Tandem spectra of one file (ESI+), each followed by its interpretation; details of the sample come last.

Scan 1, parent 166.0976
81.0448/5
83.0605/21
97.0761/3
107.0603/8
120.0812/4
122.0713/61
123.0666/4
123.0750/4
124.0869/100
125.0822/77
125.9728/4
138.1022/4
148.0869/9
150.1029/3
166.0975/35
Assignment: Ion C8H12N3O+, likely [M+H]+ of C8H11N3O; structure open. Estimated probability 0.88. Retention time: 6.9 min.
Chance of each structure for C8H11N3O [M+H]+: N-[(2-methylpyrimidin-4-yl)methyl]acetamide, CC(=O)NCc1ccnc(C)n1 0.05; CC(=O)Cc1cnc(C)nc1N (in silico) 0.05; Cc1ncc(CCC=O)c(N)n1 (in silico) 0.03; not listed 0.87
Peak assignments: m/z 81.0448 C4H5N2+; m/z 83.0605 C4H7N2+; m/z 107.0603 C6H7N2+; m/z 122.0713 C6H8N3+; m/z 124.0869 C6H10N3+; m/z 138.1022 C7H12N3+; m/z 148.0869 C8H10N3+; m/z 166.0975 C8H12N3O+ precursor

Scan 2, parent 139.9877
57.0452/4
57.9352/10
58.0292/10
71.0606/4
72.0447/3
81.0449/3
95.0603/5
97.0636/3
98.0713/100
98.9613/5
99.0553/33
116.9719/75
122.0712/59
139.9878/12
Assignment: Reads as inorganic or metal-containing ion. This scan alone may not settle the call. Estimated probability 0.78. Retention time: 6.7 min.

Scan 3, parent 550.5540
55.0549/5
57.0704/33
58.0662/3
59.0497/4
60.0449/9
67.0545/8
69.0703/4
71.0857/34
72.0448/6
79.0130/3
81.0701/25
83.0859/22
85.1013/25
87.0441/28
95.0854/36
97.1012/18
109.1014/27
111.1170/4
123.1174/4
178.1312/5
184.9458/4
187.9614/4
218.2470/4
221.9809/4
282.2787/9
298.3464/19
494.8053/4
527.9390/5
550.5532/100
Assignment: Best ion formula, uncertain: C36H72NO2+. This scan alone may not settle the call. Estimated probability 0.87. Retention time: 6.8 min.
Peak assignments: m/z 55.0549 C4H7+; m/z 57.0704 C4H9+; m/z 59.0497 C3H7O+; m/z 60.0449 C2H6NO+; m/z 67.0545 C5H7+; m/z 69.0703 C5H9+; m/z 71.0857 C5H11+; m/z 72.0448 C3H6NO+; m/z 81.0701 C6H9+; m/z 83.0859 C6H11+; m/z 85.1013 C6H13+; m/z 87.0441 C4H7O2+; m/z 95.0854 C7H11+; m/z 97.1012 C7H13+; m/z 109.1014 C8H13+; m/z 111.1170 C8H15+; m/z 123.1174 C9H15+; m/z 282.2787 C18H36NO+; m/z 298.3464 C20H44N+; m/z 550.5532 C36H72NO2+ precursor

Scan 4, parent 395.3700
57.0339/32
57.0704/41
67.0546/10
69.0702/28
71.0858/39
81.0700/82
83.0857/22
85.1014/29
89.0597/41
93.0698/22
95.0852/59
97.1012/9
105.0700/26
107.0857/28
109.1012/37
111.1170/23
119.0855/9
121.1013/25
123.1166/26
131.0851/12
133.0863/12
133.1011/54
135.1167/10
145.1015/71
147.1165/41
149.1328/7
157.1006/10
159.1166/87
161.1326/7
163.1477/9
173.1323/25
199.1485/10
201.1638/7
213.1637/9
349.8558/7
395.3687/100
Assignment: Ion C29H47+, likely [M+H-2H2O]+ of C29H50O2; structure open. Class: Steroids and steroid derivatives. Estimated probability 0.85. Retention time: 6.7 min.
Peak assignments: m/z 57.0704 C4H9+; m/z 67.0546 C5H7+; m/z 69.0702 C5H9+; m/z 71.0858 C5H11+; m/z 81.0700 C6H9+; m/z 83.0857 C6H11+; m/z 85.1014 C6H13+; m/z 93.0698 C7H9+; m/z 95.0852 C7H11+; m/z 97.1012 C7H13+; m/z 105.0700 C8H9+; m/z 107.0857 C8H11+; m/z 109.1012 C8H13+; m/z 111.1170 C8H15+; m/z 119.0855 C9H11+; m/z 123.1166 C9H15+; m/z 131.0851 C10H11+; m/z 135.1167 C10H15+; m/z 145.1015 C11H13+; m/z 147.1165 C11H15+; m/z 149.1328 C11H17+; m/z 157.1006 C12H13+; m/z 159.1166 C12H15+; m/z 161.1326 C12H17+; m/z 163.1477 C12H19+; m/z 173.1323 C13H17+; m/z 199.1485 C15H19+; m/z 201.1638 C15H21+; m/z 213.1637 C16H21+; m/z 395.3687 C29H47+ precursor

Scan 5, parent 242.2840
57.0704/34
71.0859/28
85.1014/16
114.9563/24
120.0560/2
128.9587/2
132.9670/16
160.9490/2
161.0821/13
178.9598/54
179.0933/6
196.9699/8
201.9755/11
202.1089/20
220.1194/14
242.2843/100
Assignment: Ion formula C16H36N+; adduct and structure open. Possibly formed in the source. Retention time: 6.8 min.

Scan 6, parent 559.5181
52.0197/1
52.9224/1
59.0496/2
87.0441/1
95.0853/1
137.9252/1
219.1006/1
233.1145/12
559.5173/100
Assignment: Best ion formula, uncertain: C34H68N2NaO2+. This ion alone may not settle the call. Retention time: 6.9 min.

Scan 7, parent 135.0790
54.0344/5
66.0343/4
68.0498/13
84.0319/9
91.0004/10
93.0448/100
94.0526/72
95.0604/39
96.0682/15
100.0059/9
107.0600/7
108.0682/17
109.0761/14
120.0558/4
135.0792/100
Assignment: Precursor loses HCN to 108.0682. By mass alone: 107.0600 C6H7N2+, 95.0604 C5H7N2+, 93.0448 C5H5N2+, 68.0498 C4H6N+. Retention time: 6.9 min.

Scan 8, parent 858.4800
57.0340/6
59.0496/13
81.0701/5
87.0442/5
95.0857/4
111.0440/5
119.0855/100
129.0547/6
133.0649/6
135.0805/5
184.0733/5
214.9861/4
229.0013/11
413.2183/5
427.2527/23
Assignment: By mass alone: 119.0855 C9H11+, 87.0442 C4H7O2+, 59.0496 C3H7O+, 57.0340 C3H5O+. Retention time: 7.0 min.

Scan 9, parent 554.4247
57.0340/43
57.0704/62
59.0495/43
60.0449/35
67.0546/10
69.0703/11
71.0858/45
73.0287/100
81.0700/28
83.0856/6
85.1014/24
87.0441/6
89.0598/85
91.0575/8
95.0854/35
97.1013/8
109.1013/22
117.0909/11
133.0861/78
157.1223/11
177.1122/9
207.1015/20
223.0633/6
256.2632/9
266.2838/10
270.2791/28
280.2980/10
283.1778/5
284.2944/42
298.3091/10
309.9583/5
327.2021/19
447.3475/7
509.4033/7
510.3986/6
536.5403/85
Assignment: Ion formula C28H60NO9+; adduct and structure open. This scan alone may not settle the call. Estimated probability 0.95. Retention time: 6.7 min.
Peak assignments: m/z 57.0340 C3H5O+; m/z 57.0704 C4H9+; m/z 59.0495 C3H7O+; m/z 67.0546 C5H7+; m/z 69.0703 C5H9+; m/z 71.0858 C5H11+; m/z 73.0287 C3H5O2+; m/z 81.0700 C6H9+; m/z 83.0856 C6H11+; m/z 85.1014 C6H13+; m/z 87.0441 C4H7O2+; m/z 89.0598 C4H9O2+; m/z 95.0854 C7H11+; m/z 97.1013 C7H13+; m/z 109.1013 C8H13+; m/z 117.0909 C6H13O2+; m/z 157.1223 C9H17O2+; m/z 177.1122 C8H17O4+; m/z 207.1015 C12H15O3+; m/z 256.2632 C16H34NO+; m/z 266.2838 C18H36N+; m/z 270.2791 C17H36NO+; m/z 284.2944 C18H38NO+; m/z 298.3091 C19H40NO+; m/z 327.2021 C14H31O8+; m/z 509.4033 C27H57O8+; m/z 510.3986 C26H56NO8+

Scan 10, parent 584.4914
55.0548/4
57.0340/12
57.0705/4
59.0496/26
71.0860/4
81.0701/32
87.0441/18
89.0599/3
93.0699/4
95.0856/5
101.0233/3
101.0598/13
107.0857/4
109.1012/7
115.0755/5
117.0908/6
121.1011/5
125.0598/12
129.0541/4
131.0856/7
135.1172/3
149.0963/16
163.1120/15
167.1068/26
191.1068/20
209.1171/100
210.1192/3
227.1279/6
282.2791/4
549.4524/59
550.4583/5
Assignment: Formula candidates: C34H66NO6+, score 0.28. Precursor loses H2O + NH3 to 549.4524. By mass alone: 163.1120 C11H15O+, 131.0856 C10H11+, 109.1012 C8H13+, 95.0856 C7H11+, 87.0441 C4H7O2+, 81.0701 C6H9+, 59.0496 C3H7O+, 57.0340 C3H5O+. Retention time: 6.9 min.

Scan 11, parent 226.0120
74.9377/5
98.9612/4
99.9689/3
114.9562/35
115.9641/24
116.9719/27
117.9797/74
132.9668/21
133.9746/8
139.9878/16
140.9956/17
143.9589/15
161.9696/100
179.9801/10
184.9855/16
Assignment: Reads as inorganic or metal-containing ion. Estimated probability 0.80. Retention time: 6.9 min.

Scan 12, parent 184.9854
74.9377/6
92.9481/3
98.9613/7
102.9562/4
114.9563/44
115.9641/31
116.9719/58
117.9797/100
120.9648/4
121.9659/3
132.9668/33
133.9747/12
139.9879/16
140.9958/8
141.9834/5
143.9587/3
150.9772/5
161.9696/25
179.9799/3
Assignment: Reads as inorganic or metal-containing ion. Estimated probability 0.80. Retention time: 6.9 min.

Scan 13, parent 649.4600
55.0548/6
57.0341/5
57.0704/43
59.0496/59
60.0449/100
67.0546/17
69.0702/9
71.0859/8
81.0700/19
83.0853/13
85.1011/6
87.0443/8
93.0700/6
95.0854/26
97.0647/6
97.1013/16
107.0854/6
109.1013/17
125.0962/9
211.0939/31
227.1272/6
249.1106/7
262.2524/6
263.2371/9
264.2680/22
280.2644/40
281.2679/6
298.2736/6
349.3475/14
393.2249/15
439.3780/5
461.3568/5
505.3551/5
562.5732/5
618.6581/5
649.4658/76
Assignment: Best ion formula, uncertain: C36H66NaO8+. This ion alone may not settle the call. Estimated probability 0.57. Retention time: 6.6 min.
Peak assignments: m/z 55.0548 C4H7+; m/z 57.0341 C3H5O+; m/z 57.0704 C4H9+; m/z 59.0496 C3H7O+; m/z 67.0546 C5H7+; m/z 69.0702 C5H9+; m/z 71.0859 C5H11+; m/z 81.0700 C6H9+; m/z 83.0853 C6H11+; m/z 85.1011 C6H13+; m/z 87.0443 C4H7O2+; m/z 93.0700 C7H9+; m/z 95.0854 C7H11+; m/z 97.0647 C6H9O+; m/z 97.1013 C7H13+; m/z 107.0854 C8H11+; m/z 109.1013 C8H13+; m/z 211.0939 C9H16NaO4+; m/z 227.1272 C12H19O4+; m/z 249.1106 C12H18NaO4+; m/z 263.2371 C18H31O+; m/z 349.3475 C24H45O+; m/z 393.2249 C20H34NaO6+; m/z 649.4658 C36H66NaO8+ precursor

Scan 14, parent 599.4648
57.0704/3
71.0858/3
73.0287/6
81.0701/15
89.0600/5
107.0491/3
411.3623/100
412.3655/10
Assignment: Ion C38H63O5+, likely [M+H]+ of C38H62O5; structure open. Class: Steroids and steroid derivatives. Estimated probability 0.79. Retention time: 6.7 min.
Chance of each structure for C38H62O5 [M+H]+: CCC(CCC(C)C1CCC2C3C(=O)C=C4CC(OC(=O)CCCCCCCC(=O)O)CCC4(C)C3CCC12C)C(C)C (in silico) 0.13; CCCCCCCCCCCCC=CC12C(=O)OC3(C)OC4(C)OC(=O)C(=CC1CCCCCCCCCCCC)C4C32 0.06; not listed 0.81
Peak assignments: m/z 73.0287 C3H5O2+; m/z 81.0701 C6H9+; m/z 411.3623 C29H47O+

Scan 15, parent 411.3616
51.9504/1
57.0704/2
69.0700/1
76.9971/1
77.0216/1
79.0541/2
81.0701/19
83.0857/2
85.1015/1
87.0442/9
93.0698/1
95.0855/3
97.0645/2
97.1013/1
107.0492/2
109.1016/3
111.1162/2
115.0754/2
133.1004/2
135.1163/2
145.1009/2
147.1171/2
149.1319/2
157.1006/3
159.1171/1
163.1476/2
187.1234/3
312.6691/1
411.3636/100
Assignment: Ion C29H47O+, likely [M+H]+ of C29H46O; structure open. Class: Steroids and steroid derivatives. Estimated probability 0.78. Retention time: 6.7 min.
Chance of each structure: Stigmasta-3,5-dien-7-one, CCC(CCC(C)C1CCC2C3C(=O)C=C4C=CCCC4(C)C3CCC12C)C(C)C as [M+H]+ 0.32; CCC(CCC(C)C1CCC2C3C(=O)C=C4CC(O)CCC4(C)C3CCC12C)C(C)C as [M+H-H2O]+ 0.06; Stigmasta-4,6-dien-3-one, CCC(CCC(C)C1CCC2C3C=CC4=CC(=O)CCC4(C)C3CCC12C)C(C)C as [M+H]+ 0.04; not listed 0.58
Peak assignments: m/z 57.0704 C4H9+; m/z 69.0700 C5H9+; m/z 79.0541 C6H7+; m/z 81.0701 C6H9+; m/z 83.0857 C6H11+; m/z 85.1015 C6H13+; m/z 93.0698 C7H9+; m/z 95.0855 C7H11+; m/z 97.0645 C6H9O+; m/z 97.1013 C7H13+; m/z 107.0492 C7H7O+; m/z 109.1016 C8H13+; m/z 111.1162 C8H15+; m/z 135.1163 C10H15+; m/z 145.1009 C11H13+; m/z 147.1171 C11H15+; m/z 149.1319 C11H17+; m/z 157.1006 C12H13+; m/z 159.1171 C12H15+; m/z 163.1476 C12H19+; m/z 411.3636 C29H47O+ precursor

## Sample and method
Sample origin: Homo sapiens
Acquired on: Q Exactive
Preparation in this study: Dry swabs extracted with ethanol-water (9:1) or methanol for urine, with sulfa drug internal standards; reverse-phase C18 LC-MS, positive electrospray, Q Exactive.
Run details: method: C18 positive ESI, Q Exactive; material: anal region; clinical group: healthy; extract: ethanol-water (9:1)
Dataset: Amerindians UrbanizationGradient
Repository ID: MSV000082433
